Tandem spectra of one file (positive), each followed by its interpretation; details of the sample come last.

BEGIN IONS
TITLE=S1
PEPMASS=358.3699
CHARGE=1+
137.100 3
272.838 3
284.186 3
323.170 3
340.359 100 C22H46NO+ (loss of H2O)
341.395 38
END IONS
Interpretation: Likely formula C22H47NO2 ([M+H]+, ion C22H48NO2+). (p = 0.80). RT = 13.3 min

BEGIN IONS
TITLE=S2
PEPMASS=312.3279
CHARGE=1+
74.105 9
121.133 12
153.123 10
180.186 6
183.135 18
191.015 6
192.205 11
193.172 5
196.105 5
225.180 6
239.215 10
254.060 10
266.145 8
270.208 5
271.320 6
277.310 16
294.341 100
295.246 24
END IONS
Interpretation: Tentative composition C20H42NO+. A better scan would help confirm this. Much of the strong signal is not assigned to this ion. RT = 13.3 min

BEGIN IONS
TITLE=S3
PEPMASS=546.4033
121.066 21 C8H9O+
128.954 7
133.087 100
165.092 35 C10H13O2+
177.113 29
209.118 27 C12H17O3+
221.141 9
233.217 6
247.207 35 C17H27O+
291.234 79 C19H31O2+
335.264 11
379.673 5
387.806 5
403.235 34 C20H35O8+
410.658 6
430.494 5
505.457 6
529.376 22 C29H53O8+ (loss of NH3)
END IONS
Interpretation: [M+NH4]+ of C29H52O8; a weak lead is CCCCCCCCCc1ccc(OCCOCCOCCOCCOCCOCCOCCO)cc1 or something close to it. (p = 0.51). RT = 13.3 min.
Candidates for C29H52O8 [M+NH4]+, with the chance of each: 21% CCCCCCCCCc1ccc(OCCOCCOCCOCCOCCOCCOCCO)cc1 | 17% CCCCCCC(C)(C)c1ccc(OCCOCCOCCOCCOCCOCCOCCO)cc1 | 62% not listed

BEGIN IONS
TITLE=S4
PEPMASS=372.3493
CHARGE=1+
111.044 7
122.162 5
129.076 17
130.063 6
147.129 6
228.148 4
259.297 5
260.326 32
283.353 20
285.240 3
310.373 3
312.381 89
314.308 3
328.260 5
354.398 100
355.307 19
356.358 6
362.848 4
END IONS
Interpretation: Tentative composition C22H46NO3+. Much of the strong signal is not assigned to this ion. RT = 13.3 min

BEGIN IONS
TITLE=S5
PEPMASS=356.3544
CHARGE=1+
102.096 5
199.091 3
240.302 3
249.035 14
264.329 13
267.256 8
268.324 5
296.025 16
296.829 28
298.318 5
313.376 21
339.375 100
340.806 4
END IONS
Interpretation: Tentative composition C22H46NO2+. Much of the strong signal is not assigned to this ion. RT = 13.3 min

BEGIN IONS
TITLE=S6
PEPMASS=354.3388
80.939 3
103.130 23
175.073 2
178.056 3
250.106 4
253.273 3
264.315 2
267.180 4
282.320 6
294.340 10
296.741 2
312.388 49
313.089 4
318.330 5
336.329 100 C22H42NO+ (loss of H2O)
337.353 17
END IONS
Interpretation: Tentative composition C22H44NO2+. (p = 0.88). RT = 13.4 min

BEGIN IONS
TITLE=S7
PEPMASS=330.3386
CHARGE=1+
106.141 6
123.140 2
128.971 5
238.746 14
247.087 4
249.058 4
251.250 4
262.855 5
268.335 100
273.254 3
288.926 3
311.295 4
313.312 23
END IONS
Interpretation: The ion is C20H44NO2+. RT = 13.4 min

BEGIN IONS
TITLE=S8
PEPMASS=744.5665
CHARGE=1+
176.852 2
184.075 4
235.094 2
244.229 11 C14H30NO2+
306.321 7
323.921 2
324.328 14 C21H42NO+
342.341 4
351.372 2
423.422 2
532.518 7
547.329 2
548.448 2
550.523 100 C35H68NO3+
561.460 4
568.542 3
603.514 4
715.627 2
END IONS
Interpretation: Tentative composition C41H78NO10+. A better scan would help confirm this. (p = 0.83). RT = 13.4 min

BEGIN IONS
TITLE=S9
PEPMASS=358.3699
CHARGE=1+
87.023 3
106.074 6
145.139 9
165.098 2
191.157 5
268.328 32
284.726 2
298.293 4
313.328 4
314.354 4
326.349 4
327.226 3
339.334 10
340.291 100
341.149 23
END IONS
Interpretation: Tentative composition C22H48NO2+. RT = 13.4 min

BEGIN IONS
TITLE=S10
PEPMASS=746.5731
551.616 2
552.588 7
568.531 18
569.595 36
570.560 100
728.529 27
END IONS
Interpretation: Likely formula C41H77NO10 ([M+H]+, ion C41H78NO10+). The selected precursor is its M+2 isotope peak. (p = 0.79). RT = 13.5 min

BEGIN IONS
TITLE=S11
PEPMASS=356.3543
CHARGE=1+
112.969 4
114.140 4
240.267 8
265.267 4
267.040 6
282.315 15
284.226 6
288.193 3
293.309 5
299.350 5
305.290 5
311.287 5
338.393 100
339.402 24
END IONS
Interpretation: The ion is C22H46NO2+. Much of the strong signal is not assigned to this ion. RT = 13.5 min

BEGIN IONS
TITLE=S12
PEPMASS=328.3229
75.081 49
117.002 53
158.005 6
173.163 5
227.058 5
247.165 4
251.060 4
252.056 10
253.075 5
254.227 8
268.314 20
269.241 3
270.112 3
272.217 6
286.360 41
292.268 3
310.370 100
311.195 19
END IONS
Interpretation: The ion is C20H42NO2+. Much of the strong signal is not assigned to this ion. RT = 13.5 min

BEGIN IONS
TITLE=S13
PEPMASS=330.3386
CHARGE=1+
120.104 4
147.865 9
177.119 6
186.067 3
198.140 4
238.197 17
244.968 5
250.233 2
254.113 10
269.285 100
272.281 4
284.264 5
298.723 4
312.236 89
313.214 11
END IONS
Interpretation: The ion is C20H44NO2+. Much of the strong signal is not assigned to this ion. RT = 13.6 min

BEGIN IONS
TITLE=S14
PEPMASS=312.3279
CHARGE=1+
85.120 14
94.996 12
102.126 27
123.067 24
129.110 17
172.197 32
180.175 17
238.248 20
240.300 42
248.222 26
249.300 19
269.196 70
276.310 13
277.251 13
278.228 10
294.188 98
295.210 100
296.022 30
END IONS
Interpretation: Tentative composition C20H42NO+. A better scan would help confirm this. Much of the strong signal is not assigned to this ion. RT = 13.6 min

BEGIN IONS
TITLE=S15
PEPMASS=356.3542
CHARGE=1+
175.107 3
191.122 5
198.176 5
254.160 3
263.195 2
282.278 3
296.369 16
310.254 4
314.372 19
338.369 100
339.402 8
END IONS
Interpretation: The ion is C22H46NO2+. A better scan would help confirm this. Much of the strong signal is not assigned to this ion. RT = 13.7 min

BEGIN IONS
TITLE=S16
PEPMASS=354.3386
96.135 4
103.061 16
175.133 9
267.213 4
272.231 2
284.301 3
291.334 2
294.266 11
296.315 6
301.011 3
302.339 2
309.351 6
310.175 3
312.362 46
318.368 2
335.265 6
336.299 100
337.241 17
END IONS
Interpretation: Tentative composition C22H44NO2+. A better scan would help confirm this. RT = 13.7 min

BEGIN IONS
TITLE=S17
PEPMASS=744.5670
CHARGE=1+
120.968 3
146.983 8
184.075 3
244.229 13 C14H30NO2+
249.185 3
306.317 9 C21H40N+
313.276 4 C19H37O3+
324.327 15 C21H42NO+
342.340 2
532.512 11 C35H66NO2+
550.523 100 C35H68NO3+
561.452 39
568.531 5
685.446 15
726.566 4
END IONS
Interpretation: Likely formula C41H77NO10 ([M+H]+, ion C41H78NO10+). (p = 0.91). RT = 13.7 min.
Candidates for C41H77NO10 [M+H]+, with the chance of each: 30% CCCCCCCCCCCCC(O)C(=O)NC(COC1OC(C(=O)O)C(O)C(O)C1O)C(O)CCCCCCCCCC1CC1CCCCCC | 70% not listed

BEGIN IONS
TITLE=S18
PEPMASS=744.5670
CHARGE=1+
550.524 6 C35H68NO3+
568.475 100
685.391 18
726.446 19
END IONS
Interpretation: Tentative composition C41H78NO10+. Likely class: Sphingolipids. A better scan would help confirm this. (p = 0.90). RT = 13.7 min

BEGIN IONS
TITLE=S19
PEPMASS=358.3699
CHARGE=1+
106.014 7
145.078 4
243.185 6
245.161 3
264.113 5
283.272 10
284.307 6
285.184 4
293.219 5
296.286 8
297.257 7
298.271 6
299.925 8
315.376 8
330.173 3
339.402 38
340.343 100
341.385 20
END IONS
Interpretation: Tentative composition C22H48NO2+. RT = 13.8 min

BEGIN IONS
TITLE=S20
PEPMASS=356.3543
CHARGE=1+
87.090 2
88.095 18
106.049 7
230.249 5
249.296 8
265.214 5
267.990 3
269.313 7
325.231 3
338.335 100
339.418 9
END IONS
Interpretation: The ion is C22H46NO2+. Much of the strong signal is not assigned to this ion. RT = 13.9 min

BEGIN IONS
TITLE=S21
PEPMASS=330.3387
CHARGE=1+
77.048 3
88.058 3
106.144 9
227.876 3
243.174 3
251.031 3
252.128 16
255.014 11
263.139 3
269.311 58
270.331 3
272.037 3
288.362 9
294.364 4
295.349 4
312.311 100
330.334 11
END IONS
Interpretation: Tentative composition C20H44NO2+. Much of the strong signal is not assigned to this ion. RT = 13.9 min

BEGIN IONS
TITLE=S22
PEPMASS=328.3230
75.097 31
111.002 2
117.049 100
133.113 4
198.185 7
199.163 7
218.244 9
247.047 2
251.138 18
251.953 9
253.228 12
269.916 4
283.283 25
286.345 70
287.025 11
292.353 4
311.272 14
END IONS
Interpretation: The ion is C20H42NO2+. Much of the strong signal is not assigned to this ion. RT = 13.9 min

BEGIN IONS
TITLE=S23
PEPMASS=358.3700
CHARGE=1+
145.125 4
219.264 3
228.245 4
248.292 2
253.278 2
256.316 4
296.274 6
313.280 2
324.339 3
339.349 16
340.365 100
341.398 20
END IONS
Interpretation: The ion is C22H48NO2+. RT = 13.9 min

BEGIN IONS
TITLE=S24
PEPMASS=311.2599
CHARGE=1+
93.070 2 C7H9+
95.086 11 C7H11+
97.065 3 C6H9O+
97.102 11 C7H13+
107.086 5 C8H11+
109.102 7 C8H13+
111.117 5 C8H15+
121.102 11 C9H13+
123.118 6 C9H15+
135.118 12 C10H15+
137.134 4 C10H17+
149.133 7 C11H17+
163.148 3 C12H19+
219.212 4 C16H27+ (loss of C3H8O3)
237.225 6
268.264 3
282.281 4
311.260 100 precursor
END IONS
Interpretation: The ion is C19H35O3+. (p = 1.00). RT = 14.0 min

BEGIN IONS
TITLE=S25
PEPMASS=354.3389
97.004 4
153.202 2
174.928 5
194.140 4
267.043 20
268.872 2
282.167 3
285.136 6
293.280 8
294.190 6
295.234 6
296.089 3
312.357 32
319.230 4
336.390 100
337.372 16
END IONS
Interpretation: Tentative composition C22H44NO2+. A better scan would help confirm this. Much of the strong signal is not assigned to this ion. RT = 14.1 min

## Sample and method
Species: Homo sapiens
Mass spectrometer: LTQ Orbitrap Velos
Preparation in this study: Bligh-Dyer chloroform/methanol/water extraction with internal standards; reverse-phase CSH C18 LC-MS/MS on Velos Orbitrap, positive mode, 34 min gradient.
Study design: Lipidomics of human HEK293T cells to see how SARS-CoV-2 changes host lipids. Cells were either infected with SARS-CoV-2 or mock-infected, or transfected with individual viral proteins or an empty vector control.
This injection: time: 48 h; material: cells; strain: HEK293T; treatment: viral protein NSP7 plasmid
Title: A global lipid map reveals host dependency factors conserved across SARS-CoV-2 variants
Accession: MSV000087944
